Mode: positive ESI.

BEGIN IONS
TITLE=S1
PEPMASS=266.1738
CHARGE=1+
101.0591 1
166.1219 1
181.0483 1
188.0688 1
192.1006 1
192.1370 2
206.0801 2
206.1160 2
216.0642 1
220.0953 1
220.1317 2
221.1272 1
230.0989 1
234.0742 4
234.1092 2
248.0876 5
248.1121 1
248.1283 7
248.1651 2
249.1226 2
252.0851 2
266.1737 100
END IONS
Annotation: Tentative composition C15H24NO3+. A better scan would help confirm this. tR 153 s.

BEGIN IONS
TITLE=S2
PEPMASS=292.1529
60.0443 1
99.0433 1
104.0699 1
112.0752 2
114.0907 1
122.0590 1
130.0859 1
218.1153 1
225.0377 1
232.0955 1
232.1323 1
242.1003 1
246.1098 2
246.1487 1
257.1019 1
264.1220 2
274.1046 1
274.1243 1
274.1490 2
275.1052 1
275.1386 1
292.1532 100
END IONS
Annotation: Ion C16H22NO4+, likely [M+H]+ of C16H21NO4; structure open. Estimated probability 0.83. tR 148 s.
Peaks:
292.1532 = C16H22NO4+ (precursor)
264.1220 = C14H18NO4+
232.1323 = C14H18NO2+
232.0955 = C13H14NO3+
130.0859 = C6H12NO2+
122.0590 = C7H8NO+
114.0907 = C6H12NO+
112.0752 = C6H10NO+
104.0699 = C4H10NO2+
99.0433 = C5H7O2+
60.0443 = C2H6NO+

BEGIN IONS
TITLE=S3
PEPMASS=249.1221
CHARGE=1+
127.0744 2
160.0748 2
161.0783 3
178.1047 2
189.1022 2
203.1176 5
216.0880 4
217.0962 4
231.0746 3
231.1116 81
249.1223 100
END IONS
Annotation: Ion C13H17N2O3+, likely [M+H]+ of C13H16N2O3; structure open. Estimated probability 0.90. tR 161 s.
Peaks:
249.1223 = C13H17N2O3+ (precursor)
231.1116 = C13H15N2O2+
217.0962 = C12H13N2O2+
203.1176 = C12H15N2O+
Candidates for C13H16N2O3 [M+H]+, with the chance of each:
Cc1c(N)c(O)c2c(C)c3n(c2c1O)CCC3O, p=0.05
Cc1c(CO)c2c(n1C)C(=O)C=C(N(C)C)C2=O, p=0.05
CC1=C(N2CC2)C(=O)C(CCO)=C(N2CC2)C1=O, p=0.03
not listed, p=0.87

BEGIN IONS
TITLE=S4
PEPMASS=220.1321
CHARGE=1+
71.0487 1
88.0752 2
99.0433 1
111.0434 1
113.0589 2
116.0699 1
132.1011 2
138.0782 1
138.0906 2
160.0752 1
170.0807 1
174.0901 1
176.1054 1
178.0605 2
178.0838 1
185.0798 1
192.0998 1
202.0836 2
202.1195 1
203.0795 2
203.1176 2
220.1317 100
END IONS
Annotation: Ion C13H18NO2+, likely [M+H]+ of C13H17NO2; structure open. Estimated probability 0.78. tR 146 s.
Peaks:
220.1317 = C13H18NO2+ (precursor)
176.1054 = C11H14NO+
174.0901 = C11H12NO+
160.0752 = C10H10NO+
138.0906 = C8H12NO+
132.1011 = C6H14NO2+
116.0699 = C5H10NO2+
113.0589 = C6H9O2+
111.0434 = C6H7O2+
99.0433 = C5H7O2+
88.0752 = C4H10NO+
71.0487 = C4H7O+

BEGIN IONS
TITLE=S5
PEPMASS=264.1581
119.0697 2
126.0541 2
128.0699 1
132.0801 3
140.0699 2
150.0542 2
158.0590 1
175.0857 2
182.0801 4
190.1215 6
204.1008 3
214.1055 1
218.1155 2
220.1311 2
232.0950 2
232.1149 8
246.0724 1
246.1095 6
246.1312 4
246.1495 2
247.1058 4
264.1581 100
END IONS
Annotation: Ion C15H22NO3+, likely [M+H]+ of C15H21NO3; structure open. Estimated probability 0.78. tR 154 s.
Peaks:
264.1581 = C15H22NO3+ (precursor)
220.1311 = C13H18NO2+
218.1155 = C13H16NO2+
204.1008 = C12H14NO2+
190.1215 = C12H16NO+
182.0801 = C9H12NO3+
150.0542 = C8H8NO2+
140.0699 = C7H10NO2+
132.0801 = C9H10N+
128.0699 = C6H10NO2+
126.0541 = C6H8NO2+
119.0697 = C5H11O3+

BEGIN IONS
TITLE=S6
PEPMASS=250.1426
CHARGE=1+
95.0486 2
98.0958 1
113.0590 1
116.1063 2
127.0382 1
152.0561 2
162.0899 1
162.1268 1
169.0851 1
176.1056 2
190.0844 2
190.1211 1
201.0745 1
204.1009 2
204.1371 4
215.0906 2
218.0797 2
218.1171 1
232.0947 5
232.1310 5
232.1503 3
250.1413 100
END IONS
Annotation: Ion formula C14H20NO3+; adduct and structure open. Estimated probability 0.97. tR 154 s.
Peaks:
250.1413 = C14H20NO3+ (precursor)
232.1310 = C14H18NO2+
218.1171 = C13H16NO2+
204.1371 = C13H18NO+
204.1009 = C12H14NO2+
190.1211 = C12H16NO+
190.0844 = C11H12NO2+
176.1056 = C11H14NO+
169.0851 = C9H13O3+
162.1268 = C11H16N+
162.0899 = C10H12NO+
127.0382 = C6H7O3+
116.1063 = C6H14NO+
113.0590 = C6H9O2+
98.0958 = C6H12N+
95.0486 = C6H7O+

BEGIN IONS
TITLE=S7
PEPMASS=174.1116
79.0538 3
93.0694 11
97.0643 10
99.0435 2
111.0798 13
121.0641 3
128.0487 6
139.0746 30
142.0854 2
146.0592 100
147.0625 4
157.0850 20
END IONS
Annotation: Ion C8H16NO3+, likely [M+NH4]+ of C8H12O3; structure open. tR 162 s.

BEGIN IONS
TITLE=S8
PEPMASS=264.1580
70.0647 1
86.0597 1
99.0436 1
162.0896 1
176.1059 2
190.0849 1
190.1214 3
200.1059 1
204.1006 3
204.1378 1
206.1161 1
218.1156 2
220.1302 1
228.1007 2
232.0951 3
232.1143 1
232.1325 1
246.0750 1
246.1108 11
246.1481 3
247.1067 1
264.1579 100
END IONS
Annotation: Tentative composition C15H22NO3+. tR 160 s.

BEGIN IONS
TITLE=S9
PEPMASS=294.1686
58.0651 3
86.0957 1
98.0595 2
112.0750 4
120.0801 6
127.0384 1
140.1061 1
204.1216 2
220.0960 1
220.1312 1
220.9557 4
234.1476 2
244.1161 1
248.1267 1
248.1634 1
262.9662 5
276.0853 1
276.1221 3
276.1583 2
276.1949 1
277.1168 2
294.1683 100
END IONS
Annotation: Tentative composition C16H24NO4+. Estimated probability 0.53. tR 156 s.
Peaks:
294.1683 = C16H24NO4+ (precursor)
276.1583 = C16H22NO3+
248.1634 = C15H22NO2+
248.1267 = C14H18NO3+
234.1476 = C14H20NO2+
220.1312 = C13H18NO2+
220.0960 = C12H14NO3+
204.1216 = C9H18NO4+
140.1061 = C8H14NO+
127.0384 = C6H7O3+
120.0801 = C8H10N+
112.0750 = C6H10NO+
98.0595 = C5H8NO+
86.0957 = C5H12N+
58.0651 = C3H8N+

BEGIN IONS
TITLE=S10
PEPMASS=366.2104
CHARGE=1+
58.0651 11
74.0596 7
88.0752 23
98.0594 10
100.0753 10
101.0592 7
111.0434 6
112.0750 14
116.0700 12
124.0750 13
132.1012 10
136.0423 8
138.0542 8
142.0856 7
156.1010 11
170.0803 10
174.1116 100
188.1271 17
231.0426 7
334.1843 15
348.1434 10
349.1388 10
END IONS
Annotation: [M+H]+ of C16H31NO8; a weak lead is COC1C(C)OC(OC2C(C)OC(O)C(O)C2N(C)C)C(OC)C1O or something close to it. Class: Organooxygen compounds. Estimated probability 0.50. tR 155 s.
Peaks:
334.1843 = C15H28NO7+
188.1271 = C9H18NO3+
174.1116 = C8H16NO3+
170.0803 = C8H12NO3+
156.1010 = C8H14NO2+
142.0856 = C7H12NO2+
138.0542 = C7H8NO2+
132.1012 = C6H14NO2+
124.0750 = C7H10NO+
116.0700 = C5H10NO2+
112.0750 = C6H10NO+
111.0434 = C6H7O2+
101.0592 = C5H9O2+
100.0753 = C5H10NO+
98.0594 = C5H8NO+
88.0752 = C4H10NO+
74.0596 = C3H8NO+
58.0651 = C3H8N+

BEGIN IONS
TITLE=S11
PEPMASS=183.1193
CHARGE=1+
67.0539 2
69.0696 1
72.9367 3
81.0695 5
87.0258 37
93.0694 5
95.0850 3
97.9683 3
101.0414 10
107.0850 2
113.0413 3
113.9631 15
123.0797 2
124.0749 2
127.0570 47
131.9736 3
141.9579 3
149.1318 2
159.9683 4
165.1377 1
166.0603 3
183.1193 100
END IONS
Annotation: Tentative composition C11H19S+. Estimated probability 0.76. tR 152 s.
Peaks:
183.1193 = C11H19S+ (precursor)
149.1318 = C11H17+
127.0570 = C7H11S+
113.0413 = C6H9S+
107.0850 = C8H11+
101.0414 = C5H9S+
95.0850 = C7H11+
93.0694 = C7H9+
87.0258 = C4H7S+
81.0695 = C6H9+

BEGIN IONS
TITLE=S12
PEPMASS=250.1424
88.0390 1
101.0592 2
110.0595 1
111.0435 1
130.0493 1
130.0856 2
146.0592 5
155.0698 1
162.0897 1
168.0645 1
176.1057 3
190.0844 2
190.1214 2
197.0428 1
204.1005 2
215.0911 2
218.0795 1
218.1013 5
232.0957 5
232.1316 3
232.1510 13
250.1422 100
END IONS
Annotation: Tentative composition C14H20NO3+. tR 148 s.

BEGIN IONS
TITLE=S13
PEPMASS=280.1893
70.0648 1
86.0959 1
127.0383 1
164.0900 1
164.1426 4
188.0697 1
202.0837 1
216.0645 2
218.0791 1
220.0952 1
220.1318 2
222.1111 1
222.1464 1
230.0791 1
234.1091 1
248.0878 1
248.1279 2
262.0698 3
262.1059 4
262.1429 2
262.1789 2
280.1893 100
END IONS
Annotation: Tentative composition C16H26NO3+. A better scan would help confirm this. tR 157 s.

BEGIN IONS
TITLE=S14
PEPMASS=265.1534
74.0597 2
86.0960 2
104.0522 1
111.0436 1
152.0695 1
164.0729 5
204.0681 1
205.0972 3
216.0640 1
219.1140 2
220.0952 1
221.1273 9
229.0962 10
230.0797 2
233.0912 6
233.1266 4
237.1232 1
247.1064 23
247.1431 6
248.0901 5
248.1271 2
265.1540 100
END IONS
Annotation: Tentative composition C14H21N2O3+. tR 162 s.

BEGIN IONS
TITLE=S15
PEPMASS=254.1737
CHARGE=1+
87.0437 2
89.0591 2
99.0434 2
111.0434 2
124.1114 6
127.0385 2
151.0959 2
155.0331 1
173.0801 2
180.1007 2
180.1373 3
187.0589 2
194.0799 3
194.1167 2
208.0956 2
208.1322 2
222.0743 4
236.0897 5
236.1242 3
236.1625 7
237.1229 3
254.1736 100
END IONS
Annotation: Ion C14H24NO3+, likely [M+H]+ of C14H23NO3; structure open. Estimated probability 0.77. tR 148 s.
Peaks:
254.1736 = C14H24NO3+ (precursor)
236.1625 = C14H22NO2+
208.1322 = C12H18NO2+
194.1167 = C11H16NO2+
180.1373 = C11H18NO+
180.1007 = C10H14NO2+
127.0385 = C6H7O3+
124.1114 = C8H14N+
111.0434 = C6H7O2+
99.0434 = C5H7O2+
87.0437 = C4H7O2+

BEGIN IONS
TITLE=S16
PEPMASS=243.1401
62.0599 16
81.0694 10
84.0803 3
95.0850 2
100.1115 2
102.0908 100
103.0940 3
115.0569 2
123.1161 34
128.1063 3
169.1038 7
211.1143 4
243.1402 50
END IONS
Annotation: By mass alone: 123.1161 C9H15+, 81.0694 C6H9+. No formula scored well. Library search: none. tR 163 s.

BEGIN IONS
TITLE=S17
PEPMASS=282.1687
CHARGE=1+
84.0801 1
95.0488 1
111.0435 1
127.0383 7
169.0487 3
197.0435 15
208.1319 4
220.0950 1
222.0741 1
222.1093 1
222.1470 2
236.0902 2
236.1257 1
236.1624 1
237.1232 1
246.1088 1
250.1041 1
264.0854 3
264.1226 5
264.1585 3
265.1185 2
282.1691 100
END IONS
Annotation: Ion C15H24NO4+, likely [M+H]+ of C15H23NO4; structure open. tR 149 s.

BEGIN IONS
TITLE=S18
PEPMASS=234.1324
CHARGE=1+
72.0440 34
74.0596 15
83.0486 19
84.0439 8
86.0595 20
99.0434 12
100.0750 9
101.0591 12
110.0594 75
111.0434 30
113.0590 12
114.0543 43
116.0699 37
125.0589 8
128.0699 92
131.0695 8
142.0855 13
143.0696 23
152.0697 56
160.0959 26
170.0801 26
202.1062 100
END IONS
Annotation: [M+H]+ of C10H19NO5; a weak lead is N-(4-hydroxy-5,6-dimethoxy-2-methyloxan-3-yl)acetamide, COC1OC(C)C(NC(C)=O)C(O)C1OC or something close to it. Estimated probability 0.51. tR 155 s.
Peaks:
202.1062 = C9H16NO4+
170.0801 = C8H12NO3+
160.0959 = C7H14NO3+
152.0697 = C8H10NO2+
143.0696 = C7H11O3+
142.0855 = C7H12NO2+
131.0695 = C6H11O3+
128.0699 = C6H10NO2+
125.0589 = C7H9O2+
116.0699 = C5H10NO2+
114.0543 = C5H8NO2+
113.0590 = C6H9O2+
111.0434 = C6H7O2+
110.0594 = C6H8NO+
101.0591 = C5H9O2+
100.0750 = C5H10NO+
99.0434 = C5H7O2+
86.0595 = C4H8NO+
84.0439 = C4H6NO+
83.0486 = C5H7O+
74.0596 = C3H8NO+
72.0440 = C3H6NO+

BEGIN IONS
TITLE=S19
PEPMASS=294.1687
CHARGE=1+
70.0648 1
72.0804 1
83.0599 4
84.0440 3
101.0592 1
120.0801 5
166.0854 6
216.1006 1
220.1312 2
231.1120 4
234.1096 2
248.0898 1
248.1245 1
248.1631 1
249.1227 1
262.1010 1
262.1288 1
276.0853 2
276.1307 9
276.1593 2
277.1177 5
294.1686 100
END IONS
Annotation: Ion formula C16H24NO4+; adduct and structure open. A better scan would help confirm this. tR 150 s.

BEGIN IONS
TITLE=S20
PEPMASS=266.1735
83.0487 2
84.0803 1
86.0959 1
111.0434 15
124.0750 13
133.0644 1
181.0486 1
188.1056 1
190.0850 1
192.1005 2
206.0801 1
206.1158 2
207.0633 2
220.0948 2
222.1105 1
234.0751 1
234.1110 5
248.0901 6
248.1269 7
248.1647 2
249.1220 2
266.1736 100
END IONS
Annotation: Ion formula C15H24NO3+; adduct and structure open. A better scan would help confirm this. Estimated probability 0.96. tR 147 s.
Peaks:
266.1736 = C15H24NO3+ (precursor)
222.1105 = C12H16NO3+
206.1158 = C12H16NO2+
192.1005 = C11H14NO2+
188.1056 = C12H14NO+
133.0644 = C9H9O+
124.0750 = C7H10NO+
111.0434 = C6H7O2+
86.0959 = C5H12N+
84.0803 = C5H10N+
83.0487 = C5H7O+

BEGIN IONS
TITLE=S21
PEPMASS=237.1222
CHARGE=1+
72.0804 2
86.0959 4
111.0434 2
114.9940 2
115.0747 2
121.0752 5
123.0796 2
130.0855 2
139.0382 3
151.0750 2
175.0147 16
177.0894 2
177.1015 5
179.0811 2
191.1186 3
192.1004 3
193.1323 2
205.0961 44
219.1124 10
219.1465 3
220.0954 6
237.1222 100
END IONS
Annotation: Ion C12H17N2O3+, likely [M+H]+ of C12H16N2O3; structure open. Estimated probability 0.86. tR 149 s.
Peaks:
237.1222 = C12H17N2O3+ (precursor)
220.0954 = C12H14NO3+
219.1124 = C12H15N2O2+
205.0961 = C11H13N2O2+
192.1004 = C11H14NO2+
179.0811 = C9H11N2O2+
177.1015 = C10H13N2O+
177.0894 = C11H13O2+
139.0382 = C7H7O3+
121.0752 = C7H9N2+
115.0747 = C6H11O2+
111.0434 = C6H7O2+
86.0959 = C5H12N+

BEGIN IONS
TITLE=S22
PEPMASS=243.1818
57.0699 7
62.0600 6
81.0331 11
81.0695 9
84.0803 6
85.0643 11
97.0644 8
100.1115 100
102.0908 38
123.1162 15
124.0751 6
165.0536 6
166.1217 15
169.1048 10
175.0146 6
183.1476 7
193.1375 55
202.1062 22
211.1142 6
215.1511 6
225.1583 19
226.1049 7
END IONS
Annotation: By mass alone: 166.1217 C10H16NO+, 124.0751 C7H10NO+, 123.1162 C9H15+, 102.0908 C5H12NO+, 100.1115 C6H14N+, 84.0803 C5H10N+, 81.0695 C6H9+, 62.0600 C2H8NO+, 57.0699 C4H9+. No formula scored well. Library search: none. tR 149 s.

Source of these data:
Source given for the study: environmental samples
Study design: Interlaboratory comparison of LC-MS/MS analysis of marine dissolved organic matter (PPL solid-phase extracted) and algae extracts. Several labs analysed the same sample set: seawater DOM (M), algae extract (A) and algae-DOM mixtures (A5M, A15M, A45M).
Method: laboratory 30
Extract: PPL solid-phase extraction
Material: algae extract 5% in marine DOM
Study: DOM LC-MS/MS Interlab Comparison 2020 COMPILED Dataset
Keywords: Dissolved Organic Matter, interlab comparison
